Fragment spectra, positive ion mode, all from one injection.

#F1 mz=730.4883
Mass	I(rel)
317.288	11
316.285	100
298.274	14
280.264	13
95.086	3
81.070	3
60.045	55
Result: Candidate ion formulas, none certain: C42H68NO9+ (score 0.59, explains 88%). If right, neutral C42H67NO9, [M+H]+. If C42H68NO9+: fragment formulas: 316.285 C18H38NO3+, 298.274 C18H36NO2+, 280.264 C18H34NO+, 60.045 C2H6NO+. RT 345 s.

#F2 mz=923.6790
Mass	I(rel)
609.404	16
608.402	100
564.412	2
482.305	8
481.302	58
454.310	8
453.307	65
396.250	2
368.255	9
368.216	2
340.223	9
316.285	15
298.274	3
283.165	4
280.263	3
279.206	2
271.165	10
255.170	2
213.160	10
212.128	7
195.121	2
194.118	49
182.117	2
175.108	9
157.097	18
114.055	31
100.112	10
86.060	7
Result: Low-mass fragments fit 157.097 C7H13N2O2+, 114.055 C5H8NO2+, 100.112 C6H14N+, 86.060 C4H8NO+. RT 345 s.

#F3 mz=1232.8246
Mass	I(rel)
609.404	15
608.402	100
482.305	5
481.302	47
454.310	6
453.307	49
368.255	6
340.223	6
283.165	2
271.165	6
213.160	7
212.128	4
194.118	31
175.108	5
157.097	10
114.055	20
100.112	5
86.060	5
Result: Ion C62H110N11O14+, likely [2M+NH4]+ of C31H53N5O7; structure open. Likely class: Peptidomimetics. This ion alone may not settle the call. RT 346 s.
Assigned peaks: 86.060 = C4H8NO+; 100.112 = C6H14N+; 114.055 = C5H8NO2+; 157.097 = C7H13N2O2+; 175.108 = C7H15N2O3+; 194.118 = C11H16NO2+; 213.160 = C11H21N2O2+; 271.165 = C13H23N2O4+; 340.223 = C17H30N3O4+; 368.255 = C19H34N3O4+

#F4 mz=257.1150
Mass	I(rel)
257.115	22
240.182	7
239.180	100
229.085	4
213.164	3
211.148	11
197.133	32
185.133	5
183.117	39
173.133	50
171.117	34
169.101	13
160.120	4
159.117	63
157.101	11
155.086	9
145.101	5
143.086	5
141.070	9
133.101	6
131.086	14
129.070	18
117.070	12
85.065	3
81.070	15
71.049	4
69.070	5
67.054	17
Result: Ion C14H18NaO3+, likely [M+Na]+ of C14H18O3; structure open. RT 346 s.
Chance of each structure for C14H18O3 [M+Na]+: Stiripentol, CC(C)(C)C(O)C=Cc1ccc2c(c1)OCO2: 28%; not listed: 72%
Assigned peaks: 67.054 = C5H7+; 69.070 = C5H9+; 81.070 = C6H9+; 117.070 = C9H9+; 129.070 = C10H9+; 131.086 = C10H11+; 133.101 = C10H13+; 141.070 = C11H9+; 143.086 = C11H11+; 145.101 = C11H13+; 155.086 = C12H11+; 157.101 = C12H13+; 159.117 = C12H15+ (loss of C2H3NaO3); 169.101 = C13H13+ (loss of CH5NaO3); 171.117 = C13H15+ (loss of CH3NaO3); 173.133 = C13H17+ (loss of CHNaO3); 183.117 = C14H15+ (loss of H3NaO3); 257.115 = C14H18NaO3+ precursor

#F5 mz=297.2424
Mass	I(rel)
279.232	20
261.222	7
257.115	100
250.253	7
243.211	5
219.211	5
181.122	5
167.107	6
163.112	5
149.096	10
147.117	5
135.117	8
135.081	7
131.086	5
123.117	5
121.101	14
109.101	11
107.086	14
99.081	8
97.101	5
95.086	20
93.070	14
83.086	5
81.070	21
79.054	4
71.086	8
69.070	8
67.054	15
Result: Ion formula C18H33O3+; adduct and structure open. RT 346 s.
Assigned peaks: 67.054 = C5H7+; 69.070 = C5H9+; 71.086 = C5H11+; 79.054 = C6H7+; 81.070 = C6H9+; 83.086 = C6H11+; 93.070 = C7H9+; 95.086 = C7H11+; 97.101 = C7H13+; 99.081 = C6H11O+; 107.086 = C8H11+; 109.101 = C8H13+; 123.117 = C9H15+; 131.086 = C10H11+; 135.081 = C9H11O+; 135.117 = C10H15+; 147.117 = C11H15+; 149.096 = C10H13O+; 163.112 = C11H15O+; 167.107 = C10H15O2+; 181.122 = C11H17O2+; 219.211 = C16H27+ (loss of C2H6O3); 243.211 = C18H27+ (loss of 3 H2O); 261.222 = C18H29O+ (loss of 2 H2O); 279.232 = C18H31O2+ (loss of H2O)

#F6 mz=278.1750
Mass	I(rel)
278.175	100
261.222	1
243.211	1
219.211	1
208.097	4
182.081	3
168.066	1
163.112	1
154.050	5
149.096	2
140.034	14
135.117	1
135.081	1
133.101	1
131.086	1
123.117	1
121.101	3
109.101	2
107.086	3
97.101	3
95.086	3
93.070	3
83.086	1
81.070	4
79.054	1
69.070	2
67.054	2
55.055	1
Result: Ion C16H24NO3+, likely [M+H]+ of C16H23NO3; structure open. RT 347 s.
Chance of each structure for C16H23NO3 [M+H]+: Cordypyridone B, C=CC1(C)CC(C)CC(C)C1c1c(O)ccn(O)c1=O: 33%; CC1CC(C)C2c3c(ccn(O)c3=O)OC(C)C2(C)C1: 16%; C=CCC1CC(C)CC(C)C1c1c(O)ccn(O)c1=O: 12%; Hypocrellutin A, CC1CC(C)C2c3c(ccn(O)c3=O)OC(C)(C1)C2C: 10%; not listed: 29%
Assigned peaks: 55.055 = C4H7+; 67.054 = C5H7+; 69.070 = C5H9+; 79.054 = C6H7+; 81.070 = C6H9+; 83.086 = C6H11+; 93.070 = C7H9+; 95.086 = C7H11+; 97.101 = C7H13+; 107.086 = C8H11+; 109.101 = C8H13+; 123.117 = C9H15+; 131.086 = C10H11+; 133.101 = C10H13+; 135.081 = C9H11O+; 135.117 = C10H15+; 140.034 = C6H6NO3+; 149.096 = C10H13O+; 154.050 = C7H8NO3+; 163.112 = C11H15O+; 168.066 = C8H10NO3+; 182.081 = C9H12NO3+ (loss of C7H12); 208.097 = C11H14NO3+ (loss of C5H10); 278.175 = C16H24NO3+ precursor

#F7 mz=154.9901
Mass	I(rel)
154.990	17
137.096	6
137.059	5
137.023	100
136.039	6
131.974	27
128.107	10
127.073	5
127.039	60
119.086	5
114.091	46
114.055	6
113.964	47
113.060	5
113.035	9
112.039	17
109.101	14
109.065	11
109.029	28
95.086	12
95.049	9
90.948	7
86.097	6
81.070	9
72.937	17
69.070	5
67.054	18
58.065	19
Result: Reads as iron adduct ion (FeC4H7N2O+). This scan alone may not settle the call. RT 348 s.

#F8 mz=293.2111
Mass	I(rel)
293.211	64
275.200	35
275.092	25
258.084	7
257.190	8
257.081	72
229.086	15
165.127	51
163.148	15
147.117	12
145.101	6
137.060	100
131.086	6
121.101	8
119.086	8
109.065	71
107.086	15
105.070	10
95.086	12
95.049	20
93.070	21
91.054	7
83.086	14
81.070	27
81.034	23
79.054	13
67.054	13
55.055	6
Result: Tentatively the lipid FA 18:4;O (C18H28O3, [M+H]+). RT 348 s.
Assigned peaks: 55.055 = C4H7+; 67.054 = C5H7+; 79.054 = C6H7+; 81.034 = C5H5O+; 81.070 = C6H9+; 83.086 = C6H11+; 91.054 = C7H7+; 93.070 = C7H9+; 95.049 = C6H7O+; 95.086 = C7H11+; 105.070 = C8H9+; 107.086 = C8H11+; 109.065 = C7H9O+; 119.086 = C9H11+; 131.086 = C10H11+; 137.060 = C8H9O2+; 145.101 = C11H13+; 147.117 = C11H15+; 163.148 = C12H19+; 165.127 = C11H17O+; 257.190 = C18H25O+ (loss of 2 H2O); 275.200 = C18H27O2+ (loss of H2O); 293.211 = C18H29O3+ precursor

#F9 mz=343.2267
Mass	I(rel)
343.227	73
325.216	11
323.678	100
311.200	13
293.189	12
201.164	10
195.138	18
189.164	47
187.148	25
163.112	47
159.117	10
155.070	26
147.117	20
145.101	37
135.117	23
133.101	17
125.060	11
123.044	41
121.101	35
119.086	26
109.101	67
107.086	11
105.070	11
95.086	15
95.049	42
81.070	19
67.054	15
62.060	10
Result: Ion formula C22H31O3+; adduct and structure open. Likely class: Prenol lipids. RT 348 s.
Assigned peaks: 67.054 = C5H7+; 81.070 = C6H9+; 95.049 = C6H7O+; 95.086 = C7H11+; 105.070 = C8H9+; 107.086 = C8H11+; 109.101 = C8H13+; 119.086 = C9H11+; 123.044 = C7H7O2+; 125.060 = C7H9O2+; 133.101 = C10H13+; 135.117 = C10H15+; 145.101 = C11H13+; 147.117 = C11H15+; 155.070 = C8H11O3+; 159.117 = C12H15+; 163.112 = C11H15O+; 187.148 = C14H19+; 189.164 = C14H21+; 195.138 = C12H19O2+; 201.164 = C15H21+; 311.200 = C21H27O2+ (loss of CH4O); 325.216 = C22H29O2+ (loss of H2O); 343.227 = C22H31O3+ precursor

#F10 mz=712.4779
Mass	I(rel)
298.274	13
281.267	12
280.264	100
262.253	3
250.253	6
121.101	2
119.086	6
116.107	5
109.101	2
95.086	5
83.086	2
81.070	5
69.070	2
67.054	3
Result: Low-mass fragments fit 119.086 C9H11+. Candidate ion formulas, none certain: C42H66NO8+ (score 0.50, explains 90%). RT 350 s.

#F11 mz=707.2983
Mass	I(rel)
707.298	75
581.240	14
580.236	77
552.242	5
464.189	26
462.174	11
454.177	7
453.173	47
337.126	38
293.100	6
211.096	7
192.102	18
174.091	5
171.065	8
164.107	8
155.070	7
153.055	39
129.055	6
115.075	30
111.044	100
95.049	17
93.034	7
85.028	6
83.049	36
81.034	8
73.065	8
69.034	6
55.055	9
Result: Low-mass fragments fit 171.065 C8H11O4+, 164.107 C10H14NO+, 155.070 C8H11O3+, 153.055 C8H9O3+, 129.055 C6H9O3+, 115.075 C6H11O2+, 111.044 C6H7O2+, 95.049 C6H7O+, 93.034 C6H5O+, 85.028 C4H5O2+, 83.049 C5H7O+, 81.034 C5H5O+, 73.065 C4H9O+, 69.034 C4H5O+, 55.055 C4H7+. RT 353 s.

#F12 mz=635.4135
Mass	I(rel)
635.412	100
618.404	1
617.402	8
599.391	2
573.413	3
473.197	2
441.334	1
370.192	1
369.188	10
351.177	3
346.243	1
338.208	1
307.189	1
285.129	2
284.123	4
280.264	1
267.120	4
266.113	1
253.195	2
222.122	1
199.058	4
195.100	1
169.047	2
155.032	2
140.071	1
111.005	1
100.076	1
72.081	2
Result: Ion C34H60NaO9+, likely [M+Na]+ of C34H60O9; structure open. RT 353 s.
Assigned peaks: 111.005 = C3H4NaO3+; 155.032 = C5H8NaO4+; 169.047 = C6H10NaO4+; 195.100 = C9H16NaO3+; 199.058 = C7H12NaO5+; 253.195 = C19H25+; 267.120 = C12H20NaO5+; 307.189 = C16H28NaO4+; 351.177 = C17H28NaO6+; 369.188 = C17H30NaO7+; 441.334 = C27H46NaO3+; 573.413 = C33H58NaO6+ (loss of CH2O3); 617.402 = C34H58NaO8+ (loss of H2O); 635.412 = C34H60NaO9+ precursor

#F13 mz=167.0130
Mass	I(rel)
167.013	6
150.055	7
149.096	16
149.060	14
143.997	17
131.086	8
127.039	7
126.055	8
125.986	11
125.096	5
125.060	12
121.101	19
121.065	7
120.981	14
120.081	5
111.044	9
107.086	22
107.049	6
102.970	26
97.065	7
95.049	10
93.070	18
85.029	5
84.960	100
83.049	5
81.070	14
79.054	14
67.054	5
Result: Reads as calcium adduct ion (CaC5H7N2O2+). This scan alone may not settle the call. RT 354 s.

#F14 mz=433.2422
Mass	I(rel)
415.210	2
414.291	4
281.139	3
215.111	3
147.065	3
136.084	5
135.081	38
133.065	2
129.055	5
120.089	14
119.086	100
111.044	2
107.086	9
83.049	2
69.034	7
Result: Tentative composition C24H34NO6+. What was isolated is the M+1 isotope of that ion. RT 359 s.

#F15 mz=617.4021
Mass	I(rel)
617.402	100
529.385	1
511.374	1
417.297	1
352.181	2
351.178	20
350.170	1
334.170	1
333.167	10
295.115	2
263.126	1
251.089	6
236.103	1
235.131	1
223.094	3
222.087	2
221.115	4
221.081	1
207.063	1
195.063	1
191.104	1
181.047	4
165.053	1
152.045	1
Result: Tentative composition C34H58NaO8+. This ion alone may not settle the call. RT 359 s.
Assigned peaks: 181.047 = C7H10NaO4+; 195.063 = C8H12NaO4+; 221.115 = C11H18NaO3+; 223.094 = C10H16NaO4+; 235.131 = C12H20NaO3+; 251.089 = C11H16NaO5+; 295.115 = C13H20NaO6+; 333.167 = C17H26NaO5+; 351.178 = C17H28NaO6+; 417.297 = C24H42NaO4+; 617.402 = C34H58NaO8+ precursor

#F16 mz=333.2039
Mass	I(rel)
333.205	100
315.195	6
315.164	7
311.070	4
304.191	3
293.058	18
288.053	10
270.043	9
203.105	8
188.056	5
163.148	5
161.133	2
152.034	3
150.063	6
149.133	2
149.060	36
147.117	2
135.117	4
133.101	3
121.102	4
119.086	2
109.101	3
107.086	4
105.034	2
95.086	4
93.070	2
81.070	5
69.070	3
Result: Ion C18H30NaO4+, likely [M+Na]+ of C18H30O4; structure open. This scan alone may not settle the call. RT 361 s.
Assigned peaks: 69.070 = C5H9+; 81.070 = C6H9+; 93.070 = C7H9+; 95.086 = C7H11+; 105.034 = C7H5O+; 107.086 = C8H11+; 109.101 = C8H13+; 119.086 = C9H11+; 133.101 = C10H13+; 135.117 = C10H15+; 147.117 = C11H15+; 149.060 = C9H9O2+; 149.133 = C11H17+; 161.133 = C12H17+; 163.148 = C12H19+; 203.105 = C11H16NaO2+; 333.205 = C18H30NaO4+ precursor

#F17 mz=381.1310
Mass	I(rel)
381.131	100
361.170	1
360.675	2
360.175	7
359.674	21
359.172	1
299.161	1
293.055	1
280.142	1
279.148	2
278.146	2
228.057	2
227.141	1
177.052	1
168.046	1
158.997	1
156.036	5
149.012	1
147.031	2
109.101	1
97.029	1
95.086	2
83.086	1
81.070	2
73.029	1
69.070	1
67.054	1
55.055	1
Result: Ion formula C20H22NaO6+; adduct and structure open. This scan alone may not settle the call. RT 361 s.

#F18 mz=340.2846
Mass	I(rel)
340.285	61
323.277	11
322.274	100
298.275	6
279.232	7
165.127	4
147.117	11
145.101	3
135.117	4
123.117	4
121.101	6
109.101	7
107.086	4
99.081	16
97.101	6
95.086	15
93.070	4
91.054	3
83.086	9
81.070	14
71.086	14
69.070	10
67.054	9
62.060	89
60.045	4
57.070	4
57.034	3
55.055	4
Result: Ion C20H38NO3+, likely [M+H]+ of C20H37NO3; structure open. Likely class: Organonitrogen compounds. RT 365 s.
Assigned peaks: 57.070 = C4H9+; 62.060 = C2H8NO+; 67.054 = C5H7+; 69.070 = C5H9+; 71.086 = C5H11+; 81.070 = C6H9+; 83.086 = C6H11+; 93.070 = C7H9+; 95.086 = C7H11+; 97.101 = C7H13+; 99.081 = C6H11O+; 107.086 = C8H11+; 109.101 = C8H13+; 147.117 = C11H15+; 279.232 = C18H31O2+ (loss of C2H7NO); 298.275 = C18H36NO2+ (loss of C2H2O); 322.274 = C20H36NO2+ (loss of H2O); 340.285 = C20H38NO3+ precursor

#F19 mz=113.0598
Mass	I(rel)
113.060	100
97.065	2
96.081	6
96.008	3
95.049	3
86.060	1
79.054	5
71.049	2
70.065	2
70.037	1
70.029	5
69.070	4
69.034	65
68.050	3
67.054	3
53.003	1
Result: [M+H-H2O]+ of C6H10O3; best candidate, uncertain: (Hydroxyethyl)methacrylate, C=C(C)C(=O)OCCO. RT 365 s.
Chance of each structure for C6H10O3 [M+H-H2O]+: (Hydroxyethyl)methacrylate, C=C(C)C(=O)OCCO: 67%; not listed: 33%
Assigned peaks: 67.054 = C5H7+ (loss of CH2O2); 69.034 = C4H5O+ (loss of C2H4O); 69.070 = C5H9+ (loss of CO2); 95.049 = C6H7O+ (loss of H2O); 113.060 = C6H9O2+ precursor

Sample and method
Organism: Alternaria
Instrument: Q Exactive
Sample: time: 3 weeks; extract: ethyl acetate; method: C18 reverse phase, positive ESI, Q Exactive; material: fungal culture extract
Study: Chemical and Genetic Fungal Diversity
MassIVE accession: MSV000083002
